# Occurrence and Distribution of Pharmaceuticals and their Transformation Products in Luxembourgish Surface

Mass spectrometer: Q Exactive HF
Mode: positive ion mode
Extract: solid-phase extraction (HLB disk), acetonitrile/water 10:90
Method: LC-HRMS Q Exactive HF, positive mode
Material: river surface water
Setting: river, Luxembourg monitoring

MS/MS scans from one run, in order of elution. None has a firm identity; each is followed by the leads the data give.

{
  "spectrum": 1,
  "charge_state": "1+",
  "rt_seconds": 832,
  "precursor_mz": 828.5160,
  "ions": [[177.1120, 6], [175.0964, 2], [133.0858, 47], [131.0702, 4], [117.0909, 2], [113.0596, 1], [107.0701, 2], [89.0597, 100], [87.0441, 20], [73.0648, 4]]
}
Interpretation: Likely OCCOCCOCCOCCOCCOCCOCCOCCOCCOCCOCCOCCOCCOCCOCCOCCOCCOCCO (C36H74O19, [M+NH4]+). Class: Organooxygen compounds. Estimated probability 0.70.
Peaks:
- 177.1120: C8H17O4+ (piece *CCOCCOCCOCCO)
- 133.0858: C6H13O3+ (piece *CCOCCOCCO)
- 131.0702: C6H11O3+
- 89.0597: C4H9O2+ (piece *CCOCCO)
- 87.0441: C4H7O2+
Chance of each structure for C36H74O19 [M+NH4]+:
- OCCOCCOCCOCCOCCOCCOCCOCCOCCOCCOCCOCCOCCOCCOCCOCCOCCOCCO (0.70)
- none of these (0.30)

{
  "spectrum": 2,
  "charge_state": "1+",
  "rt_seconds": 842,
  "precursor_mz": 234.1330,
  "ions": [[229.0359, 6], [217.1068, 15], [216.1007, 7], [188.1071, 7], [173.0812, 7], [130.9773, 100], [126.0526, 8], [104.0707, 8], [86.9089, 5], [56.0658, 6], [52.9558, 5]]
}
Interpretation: Tentative composition C10H20NO5+. This ion alone may not settle the call.

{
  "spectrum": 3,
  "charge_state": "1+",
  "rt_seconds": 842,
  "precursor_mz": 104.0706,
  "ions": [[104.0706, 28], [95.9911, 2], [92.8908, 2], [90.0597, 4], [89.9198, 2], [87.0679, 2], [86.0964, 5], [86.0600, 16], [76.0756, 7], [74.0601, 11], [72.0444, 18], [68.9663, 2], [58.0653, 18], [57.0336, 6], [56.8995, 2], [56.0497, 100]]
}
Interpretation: Likely formula C4H9NO2 ([M+H]+, ion C4H10NO2+). Estimated probability 0.88.
Peaks:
- 104.0706: C4H10NO2+ (precursor)
- 86.0600: C4H8NO+ loss of H2O
- 76.0756: C3H10NO+ loss of CO
- 74.0601: C3H8NO+ loss of CH2O
- 72.0444: C3H6NO+ loss of CH4O
- 58.0653: C3H8N+ loss of CH2O2
- 57.0336: C3H5O+ loss of CH5NO
- 56.0497: C3H6N+ loss of CH4O2

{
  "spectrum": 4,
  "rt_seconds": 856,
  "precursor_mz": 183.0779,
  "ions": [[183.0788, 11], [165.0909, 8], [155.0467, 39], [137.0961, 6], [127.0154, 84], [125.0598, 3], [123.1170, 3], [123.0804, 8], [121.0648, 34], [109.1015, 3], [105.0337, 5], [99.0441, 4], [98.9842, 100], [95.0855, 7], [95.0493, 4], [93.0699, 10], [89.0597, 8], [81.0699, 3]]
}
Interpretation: [M+H]+ of C6H15O4P; a weak lead is Triethyl phosphate, CCOP(=O)(OCC)OCC or something close to it. Estimated probability 0.53.
Peaks:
- 183.0788: C6H16O4P+ (precursor)
- 155.0467: C4H12O4P+ loss of C2H4
- 127.0154: C2H8O4P+ loss of C4H8
- 98.9842: H4O4P+ loss of C6H12
- 95.0493: C6H7O+ loss of H9O3P
Chance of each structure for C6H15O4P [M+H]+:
- Triethyl phosphate, CCOP(=O)(OCC)OCC (0.32)
- none of these (0.68)

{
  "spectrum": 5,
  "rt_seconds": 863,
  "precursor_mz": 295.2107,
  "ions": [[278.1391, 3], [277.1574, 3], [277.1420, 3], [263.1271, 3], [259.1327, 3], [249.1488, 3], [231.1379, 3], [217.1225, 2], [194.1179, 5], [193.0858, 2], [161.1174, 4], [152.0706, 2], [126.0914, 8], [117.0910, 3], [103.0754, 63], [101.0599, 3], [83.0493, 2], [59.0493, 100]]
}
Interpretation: Likely formula C14H30O6 ([M+H]+, ion C14H31O6+). Estimated probability 0.87.
Peaks:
- 103.0754: C5H11O2+ loss of C9H20O4
- 59.0493: C3H7O+
Chance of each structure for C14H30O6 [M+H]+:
- 1,4-bis[2-(2-methoxyethoxy)ethoxy]butane, COCCOCCOCCCCOCCOCCOC (0.09)
- CC(O)COC(C)COC(C)COC(C)COCCO (in silico) (0.08)
- none of these (0.83)

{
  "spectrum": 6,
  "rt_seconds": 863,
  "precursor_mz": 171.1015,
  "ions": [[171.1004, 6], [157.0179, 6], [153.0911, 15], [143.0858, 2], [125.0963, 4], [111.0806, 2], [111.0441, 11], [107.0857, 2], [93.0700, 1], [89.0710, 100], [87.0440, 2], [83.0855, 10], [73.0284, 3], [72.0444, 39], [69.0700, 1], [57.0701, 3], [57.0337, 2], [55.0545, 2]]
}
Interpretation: Ion formula C9H15O3+; adduct and structure open. This scan alone may not settle the call.

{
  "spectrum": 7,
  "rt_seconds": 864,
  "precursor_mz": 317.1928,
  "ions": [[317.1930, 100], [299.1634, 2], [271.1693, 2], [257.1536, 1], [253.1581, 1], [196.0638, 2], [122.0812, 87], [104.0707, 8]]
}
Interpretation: Ion formula C14H30NaO6+; adduct and structure open. This ion alone may not settle the call.

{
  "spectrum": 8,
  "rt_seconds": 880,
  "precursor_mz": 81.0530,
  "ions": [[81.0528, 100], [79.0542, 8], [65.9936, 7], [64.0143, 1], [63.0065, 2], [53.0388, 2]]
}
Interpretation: Tentative composition C5H6N+. What was isolated is the M+1 isotope of that ion.

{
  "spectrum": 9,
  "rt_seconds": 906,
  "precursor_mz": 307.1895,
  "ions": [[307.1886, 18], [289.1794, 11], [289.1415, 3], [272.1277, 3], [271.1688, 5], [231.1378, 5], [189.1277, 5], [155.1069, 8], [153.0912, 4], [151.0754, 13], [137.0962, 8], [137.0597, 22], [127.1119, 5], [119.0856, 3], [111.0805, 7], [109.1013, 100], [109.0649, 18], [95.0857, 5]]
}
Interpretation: Tentative composition C18H27O4+. This scan alone may not settle the call. Estimated probability 0.89.
Peaks:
- 307.1886: C18H27O4+ (precursor)
- 289.1794: C18H25O3+ loss of H2O
- 271.1688: C18H23O2+ loss of 2 H2O
- 231.1378: C15H19O2+ loss of C3H8O2
- 189.1277: C13H17O+ loss of C5H10O3
- 155.1069: C9H15O2+ loss of C9H12O2
- 153.0912: C9H13O2+ loss of C9H14O2
- 151.0754: C9H11O2+ loss of C9H16O2
- 137.0962: C9H13O+ loss of C9H14O3
- 137.0597: C8H9O2+ loss of C10H18O2
- 127.1119: C8H15O+ loss of C10H12O3
- 111.0805: C7H11O+ loss of C11H16O3
- 109.1013: C8H13+ loss of C10H14O4
- 109.0649: C7H9O+ loss of C11H18O3
- 95.0857: C7H11+

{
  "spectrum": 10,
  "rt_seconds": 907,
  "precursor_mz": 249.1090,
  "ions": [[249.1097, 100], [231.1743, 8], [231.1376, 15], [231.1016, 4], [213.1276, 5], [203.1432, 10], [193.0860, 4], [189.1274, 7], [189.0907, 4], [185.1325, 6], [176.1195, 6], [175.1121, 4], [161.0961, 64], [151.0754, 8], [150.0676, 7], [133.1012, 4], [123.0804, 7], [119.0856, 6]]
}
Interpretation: Tentative composition C12H18NaO4+. Estimated probability 0.59.
Peaks:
- 249.1097: C12H18NaO4+ (precursor)
- 193.0860: C11H13O3+ loss of CH5NaO
- 189.0907: C12H13O2+ loss of H5NaO2
- 175.1121: C12H15O+ loss of H3NaO3
- 161.0961: C11H13O+ loss of CH5NaO3
- 151.0754: C9H11O2+ loss of C3H7NaO2
- 150.0676: C9H10O2+•
- 133.1012: C10H13+ loss of C2H5NaO4
- 123.0804: C8H11O+ loss of C4H7NaO3
- 119.0856: C9H11+ loss of C3H7NaO4

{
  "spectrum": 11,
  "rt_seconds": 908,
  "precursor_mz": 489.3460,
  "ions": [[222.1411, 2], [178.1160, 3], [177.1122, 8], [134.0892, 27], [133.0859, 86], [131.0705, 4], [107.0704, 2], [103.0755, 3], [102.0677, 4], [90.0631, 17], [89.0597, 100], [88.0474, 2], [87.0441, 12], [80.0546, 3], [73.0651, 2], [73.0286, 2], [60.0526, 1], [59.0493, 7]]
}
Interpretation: Tentative composition C22H50NO10+. What was isolated is the M+1 isotope of that ion. Estimated probability 0.78.

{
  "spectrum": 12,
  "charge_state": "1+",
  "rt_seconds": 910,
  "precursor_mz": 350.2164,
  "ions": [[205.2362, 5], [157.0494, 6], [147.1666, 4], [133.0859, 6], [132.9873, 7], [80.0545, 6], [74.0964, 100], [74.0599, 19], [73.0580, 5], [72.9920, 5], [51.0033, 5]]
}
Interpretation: By mass alone: 74.0964 C4H12N+, 74.0599 C3H8NO+, 72.9920 C2HO3+. Candidate ion formulas, none certain: C16H32NO7+ 0.26.

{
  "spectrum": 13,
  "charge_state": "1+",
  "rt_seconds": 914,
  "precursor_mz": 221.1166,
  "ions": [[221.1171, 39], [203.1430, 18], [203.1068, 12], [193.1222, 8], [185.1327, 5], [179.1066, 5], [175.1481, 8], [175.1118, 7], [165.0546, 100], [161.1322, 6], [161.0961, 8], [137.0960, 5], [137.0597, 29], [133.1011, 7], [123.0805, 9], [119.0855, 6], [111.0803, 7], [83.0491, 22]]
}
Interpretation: Likely formula C13H16O3 ([M+H]+, ion C13H17O3+). Estimated probability 0.82.
Peaks:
- 221.1171: C13H17O3+ (precursor)
- 203.1068: C13H15O2+ loss of H2O
- 193.1222: C12H17O2+ loss of CO
- 179.1066: C11H15O2+ loss of C2H2O
- 175.1118: C12H15O+ loss of CH2O2
- 165.0546: C9H9O3+ loss of C4H8
- 161.0961: C11H13O+ loss of C2H4O2
- 137.0960: C9H13O+ loss of C4H4O2
- 137.0597: C8H9O2+ loss of C5H8O
- 133.1011: C10H13+ loss of C3H4O3
- 123.0805: C8H11O+ loss of C5H6O2
- 119.0855: C9H11+ loss of C4H6O3
- 111.0803: C7H11O+ loss of C6H6O2
- 83.0491: C5H7O+ loss of C8H10O2

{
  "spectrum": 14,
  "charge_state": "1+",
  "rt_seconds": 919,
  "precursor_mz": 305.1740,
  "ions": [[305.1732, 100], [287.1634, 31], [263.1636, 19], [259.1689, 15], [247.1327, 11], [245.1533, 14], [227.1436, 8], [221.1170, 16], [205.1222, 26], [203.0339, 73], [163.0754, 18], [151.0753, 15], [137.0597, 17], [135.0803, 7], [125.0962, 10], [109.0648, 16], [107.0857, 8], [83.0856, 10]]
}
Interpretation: Tentative composition C18H25O4+. This scan alone may not settle the call. Estimated probability 0.82.
Peaks:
- 305.1732: C18H25O4+ (precursor)
- 287.1634: C18H23O3+ loss of H2O
- 263.1636: C16H23O3+ loss of C2H2O
- 259.1689: C17H23O2+ loss of CH2O2
- 247.1327: C15H19O3+ loss of C3H6O
- 245.1533: C16H21O2+ loss of C2H4O2
- 227.1436: C16H19O+ loss of C2H6O3
- 221.1170: C13H17O3+ loss of C5H8O
- 205.1222: C13H17O2+ loss of C5H8O2
- 163.0754: C10H11O2+ loss of C8H14O2
- 151.0753: C9H11O2+ loss of C9H14O2
- 137.0597: C8H9O2+ loss of C10H16O2
- 135.0803: C9H11O+ loss of C9H14O3
- 125.0962: C8H13O+ loss of C10H12O3
- 109.0648: C7H9O+ loss of C11H16O3
- 107.0857: C8H11+ loss of C10H14O4
- 83.0856: C6H11+
Chance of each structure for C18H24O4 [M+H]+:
- CC(=O)C=CC=C(C)C(=O)CC12OC1(C)CC(=O)CC2(C)C (in silico) (0.08)
- CC(C=CC1(O)C(C)=C(C2CC2)C(=O)CC1(C)C)=CC(=O)O (0.07)
- none of these (0.85)

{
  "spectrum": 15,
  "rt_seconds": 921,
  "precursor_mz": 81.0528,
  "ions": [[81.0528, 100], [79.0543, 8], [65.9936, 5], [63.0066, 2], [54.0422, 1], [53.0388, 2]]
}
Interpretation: Tentative composition C5H6N+. What was isolated is the M+1 isotope of that ion.

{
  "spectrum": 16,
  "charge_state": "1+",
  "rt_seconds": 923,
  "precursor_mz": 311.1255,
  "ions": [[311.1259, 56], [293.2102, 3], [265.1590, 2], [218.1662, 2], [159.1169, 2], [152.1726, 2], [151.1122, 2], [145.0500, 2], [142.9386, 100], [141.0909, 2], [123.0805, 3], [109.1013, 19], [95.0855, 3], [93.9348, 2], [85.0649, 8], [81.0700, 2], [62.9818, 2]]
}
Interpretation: Tentative composition C17H20NaO4+. This ion alone may not settle the call. Some main peaks are unassigned, so the spectrum may be mixed.

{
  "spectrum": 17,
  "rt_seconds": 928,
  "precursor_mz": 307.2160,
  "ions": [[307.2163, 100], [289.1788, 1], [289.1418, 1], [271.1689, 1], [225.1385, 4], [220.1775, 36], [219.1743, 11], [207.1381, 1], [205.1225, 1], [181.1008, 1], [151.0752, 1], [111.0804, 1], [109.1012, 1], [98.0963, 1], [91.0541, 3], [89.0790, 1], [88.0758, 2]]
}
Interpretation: By mass alone: 91.0541 C7H7+, 88.0758 C4H10NO+.

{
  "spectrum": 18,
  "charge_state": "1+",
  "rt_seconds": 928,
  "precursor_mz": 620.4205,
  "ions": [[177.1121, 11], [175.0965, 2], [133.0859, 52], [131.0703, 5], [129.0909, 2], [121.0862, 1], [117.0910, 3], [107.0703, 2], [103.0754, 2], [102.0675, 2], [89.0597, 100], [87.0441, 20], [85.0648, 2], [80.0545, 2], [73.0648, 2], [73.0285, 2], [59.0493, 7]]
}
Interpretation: Likely formula C28H58O13 ([M+NH4]+, ion C28H62NO13+). Class: Organooxygen compounds. Estimated probability 0.81.
Peaks:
- 177.1121: C8H17O4+
- 133.0859: C6H13O3+
- 131.0703: C6H11O3+
- 89.0597: C4H9O2+
- 87.0441: C4H7O2+
- 59.0493: C3H7O+
Chance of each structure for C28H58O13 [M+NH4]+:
- COCCOCCOCCOCCOCCOCCOCCOCCOCCOCCOCCOCCOC(C)C (0.10)
- none of these (0.90)

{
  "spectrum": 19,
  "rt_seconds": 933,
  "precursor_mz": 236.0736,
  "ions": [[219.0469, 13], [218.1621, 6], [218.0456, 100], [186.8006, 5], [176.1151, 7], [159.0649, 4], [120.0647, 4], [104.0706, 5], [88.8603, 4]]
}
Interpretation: Tentative composition C12H14NO2S+. This ion alone may not settle the call. Some main peaks are unassigned, so the spectrum may be mixed.

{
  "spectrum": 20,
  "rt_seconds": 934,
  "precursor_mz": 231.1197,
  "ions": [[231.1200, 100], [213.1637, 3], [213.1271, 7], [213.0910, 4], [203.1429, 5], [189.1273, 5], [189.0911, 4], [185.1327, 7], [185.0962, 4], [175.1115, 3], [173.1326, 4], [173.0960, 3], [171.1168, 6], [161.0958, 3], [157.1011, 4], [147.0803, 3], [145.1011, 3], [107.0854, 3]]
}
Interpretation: By mass alone: 173.1326 C13H17+, 171.1168 C13H15+, 157.1011 C12H13+, 145.1011 C11H13+, 107.0854 C8H11+.

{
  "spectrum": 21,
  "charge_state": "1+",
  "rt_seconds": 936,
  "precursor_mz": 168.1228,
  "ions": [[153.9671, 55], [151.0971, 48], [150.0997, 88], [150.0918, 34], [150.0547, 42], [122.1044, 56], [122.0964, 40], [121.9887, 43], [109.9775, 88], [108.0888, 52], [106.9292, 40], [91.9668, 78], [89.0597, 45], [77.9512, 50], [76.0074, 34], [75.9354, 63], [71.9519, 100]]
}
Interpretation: Tentative composition C6H18NO4+. This ion alone may not settle the call.

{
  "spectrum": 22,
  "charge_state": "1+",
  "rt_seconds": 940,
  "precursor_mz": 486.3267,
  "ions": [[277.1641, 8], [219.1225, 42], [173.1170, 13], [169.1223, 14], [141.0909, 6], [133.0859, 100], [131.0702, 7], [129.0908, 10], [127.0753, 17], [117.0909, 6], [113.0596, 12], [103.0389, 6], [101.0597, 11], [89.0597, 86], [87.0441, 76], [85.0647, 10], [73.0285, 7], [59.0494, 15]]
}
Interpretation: By mass alone: 103.0389 C4H7O3+, 89.0597 C4H9O2+, 87.0441 C4H7O2+, 73.0285 C3H5O2+, 59.0494 C3H7O+. Commonly read as 89.0597 (polyethylene glycol unit), though other structures fit. Candidate ion formulas, none certain: C22H48NO10+ 0.16. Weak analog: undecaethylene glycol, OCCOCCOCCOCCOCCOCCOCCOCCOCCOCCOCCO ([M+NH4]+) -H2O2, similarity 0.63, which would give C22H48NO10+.

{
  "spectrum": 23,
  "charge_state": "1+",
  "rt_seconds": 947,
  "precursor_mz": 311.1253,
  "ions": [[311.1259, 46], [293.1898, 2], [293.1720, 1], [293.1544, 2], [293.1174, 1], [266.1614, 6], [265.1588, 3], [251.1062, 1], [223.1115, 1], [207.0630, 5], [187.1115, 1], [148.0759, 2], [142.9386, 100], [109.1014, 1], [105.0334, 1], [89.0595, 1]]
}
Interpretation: Tentative composition C14H19N2O6+. The call may need more than this one scan. Some main peaks are unassigned, so the spectrum may be mixed.

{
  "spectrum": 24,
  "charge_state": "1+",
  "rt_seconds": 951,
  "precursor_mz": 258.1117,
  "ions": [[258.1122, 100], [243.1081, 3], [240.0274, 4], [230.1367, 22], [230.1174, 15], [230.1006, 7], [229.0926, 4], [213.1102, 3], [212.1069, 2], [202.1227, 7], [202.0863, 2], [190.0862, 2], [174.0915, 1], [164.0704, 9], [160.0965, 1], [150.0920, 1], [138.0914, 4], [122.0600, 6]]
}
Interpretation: Likely formula C15H15NO3 ([M+H]+, ion C15H16NO3+). Estimated probability 0.74.
Peaks:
- 258.1122: C15H16NO3+ (precursor)
- 230.1174: C14H16NO2+ loss of CO
- 212.1069: C14H14NO+ loss of CH2O2
- 202.1227: C13H16NO+ loss of C2O2
- 202.0863: C12H12NO2+ loss of C3H4O
- 190.0862: C11H12NO2+ loss of C4H4O
- 174.0915: C11H12NO+ loss of C4H4O2
- 164.0704: C9H10NO2+ loss of C6H6O
- 150.0920: C9H12NO+ loss of C6H4O2
- 138.0914: C8H12NO+ loss of C7H4O2
- 122.0600: C7H8NO+ loss of C8H8O2

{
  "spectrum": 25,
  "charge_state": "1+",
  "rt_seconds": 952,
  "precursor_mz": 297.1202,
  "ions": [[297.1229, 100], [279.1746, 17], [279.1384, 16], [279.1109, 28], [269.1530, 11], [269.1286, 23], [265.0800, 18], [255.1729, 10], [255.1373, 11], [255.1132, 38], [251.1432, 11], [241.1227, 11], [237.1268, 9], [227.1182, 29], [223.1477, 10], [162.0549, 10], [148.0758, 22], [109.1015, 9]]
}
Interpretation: Likely formula C15H18N2O3 ([M+Na]+, ion C15H18N2NaO3+). This ion alone may not settle the call. Estimated probability 0.75.
Peaks:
- 297.1229: C15H18N2NaO3+ (precursor)
- 279.1109: C15H16N2NaO2+ loss of H2O
- 255.1132: C15H15N2O2+ loss of H3NaO
- 227.1182: C14H15N2O+ loss of CH3NaO2
- 162.0549: C9H8NO2+ loss of C6H10NNaO
- 148.0758: C9H10NO+ loss of C6H8NNaO2
- 109.1015: C8H13+ loss of C7H5N2NaO3
